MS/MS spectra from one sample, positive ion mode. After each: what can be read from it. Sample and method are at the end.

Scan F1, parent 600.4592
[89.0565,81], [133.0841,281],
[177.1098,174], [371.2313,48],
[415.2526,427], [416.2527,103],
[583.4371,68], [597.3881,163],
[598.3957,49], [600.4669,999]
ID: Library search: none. No confident formula. Mass differences fit NH3 to 583.4371. Elutes at 6.6 min.

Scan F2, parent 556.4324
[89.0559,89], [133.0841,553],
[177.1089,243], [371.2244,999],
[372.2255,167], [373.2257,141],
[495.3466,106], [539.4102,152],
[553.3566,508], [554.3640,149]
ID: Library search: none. No confident formula. Mass differences fit NH3 to 539.4102. Elutes at 6.6 min.

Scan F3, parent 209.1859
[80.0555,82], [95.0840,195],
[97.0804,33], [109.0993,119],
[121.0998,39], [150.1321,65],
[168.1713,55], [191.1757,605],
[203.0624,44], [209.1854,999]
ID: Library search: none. Tentative formulas, best first: C12H26NaO+ 0.10. Mass differences fit H2O to 191.1757. Elutes at 6.6 min.

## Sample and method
Sample origin: Homo sapiens
MS platform: maXis
Preparation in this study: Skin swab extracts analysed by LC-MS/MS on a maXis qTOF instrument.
Material: skin swab extract
Project: skin swabs
